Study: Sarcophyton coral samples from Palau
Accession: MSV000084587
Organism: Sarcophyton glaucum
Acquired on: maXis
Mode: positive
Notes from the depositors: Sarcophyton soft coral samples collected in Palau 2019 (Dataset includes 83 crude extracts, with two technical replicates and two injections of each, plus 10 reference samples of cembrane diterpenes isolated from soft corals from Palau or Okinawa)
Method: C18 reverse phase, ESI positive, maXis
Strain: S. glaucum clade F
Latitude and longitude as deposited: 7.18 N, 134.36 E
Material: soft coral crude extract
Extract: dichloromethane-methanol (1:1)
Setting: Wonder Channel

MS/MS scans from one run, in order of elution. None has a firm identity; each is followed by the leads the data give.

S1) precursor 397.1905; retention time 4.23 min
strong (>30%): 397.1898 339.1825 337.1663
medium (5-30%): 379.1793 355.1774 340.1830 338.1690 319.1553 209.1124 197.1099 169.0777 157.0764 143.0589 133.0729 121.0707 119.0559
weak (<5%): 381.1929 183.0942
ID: Mass differences fit H2O to 379.1793. Small ions: 157.0764 C10H9N2+. Formula: undetermined. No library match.

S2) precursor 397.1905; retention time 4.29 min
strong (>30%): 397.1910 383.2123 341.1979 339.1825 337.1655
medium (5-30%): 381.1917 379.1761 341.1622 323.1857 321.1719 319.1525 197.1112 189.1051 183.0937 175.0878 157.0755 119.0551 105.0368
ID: Small ions: 157.0755 C10H9N2+. Formula: undetermined. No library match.

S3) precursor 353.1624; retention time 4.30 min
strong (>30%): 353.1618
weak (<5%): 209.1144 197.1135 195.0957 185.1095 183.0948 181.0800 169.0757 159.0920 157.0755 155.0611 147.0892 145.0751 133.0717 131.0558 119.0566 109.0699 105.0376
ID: Small ions: 157.0755 C10H9N2+. Formula: undetermined. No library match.

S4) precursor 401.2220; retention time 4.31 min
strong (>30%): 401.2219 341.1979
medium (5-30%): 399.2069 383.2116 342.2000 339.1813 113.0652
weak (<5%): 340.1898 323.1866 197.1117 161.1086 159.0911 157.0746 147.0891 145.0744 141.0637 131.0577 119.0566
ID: Mass differences fit H2O to 383.2116. Formula: undetermined. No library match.

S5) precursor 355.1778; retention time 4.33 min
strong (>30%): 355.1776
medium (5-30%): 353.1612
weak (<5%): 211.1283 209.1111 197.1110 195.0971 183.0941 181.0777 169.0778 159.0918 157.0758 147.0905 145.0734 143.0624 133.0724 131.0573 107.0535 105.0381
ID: Small ions: 157.0758 C10H9N2+. Formula: undetermined. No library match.

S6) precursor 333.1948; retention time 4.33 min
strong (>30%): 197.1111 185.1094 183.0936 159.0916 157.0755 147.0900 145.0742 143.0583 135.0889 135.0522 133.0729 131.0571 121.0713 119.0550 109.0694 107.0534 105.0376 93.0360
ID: Small ions: 157.0755 C10H9N2+. Formula: undetermined. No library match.

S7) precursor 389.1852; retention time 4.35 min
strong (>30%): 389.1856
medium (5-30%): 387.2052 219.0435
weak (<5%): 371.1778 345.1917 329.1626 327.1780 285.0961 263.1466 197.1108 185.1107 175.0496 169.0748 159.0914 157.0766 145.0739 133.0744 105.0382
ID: Mass differences fit C2H4O2 to 329.1626. Formula: undetermined. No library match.

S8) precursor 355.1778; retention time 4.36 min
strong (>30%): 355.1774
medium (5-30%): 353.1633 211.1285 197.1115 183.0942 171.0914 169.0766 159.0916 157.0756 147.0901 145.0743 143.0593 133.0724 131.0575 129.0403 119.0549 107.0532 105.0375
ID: Small ions: 171.0914 C11H11N2+, 169.0766 C11H9N2+, 157.0756 C10H9N2+. Formula: undetermined. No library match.
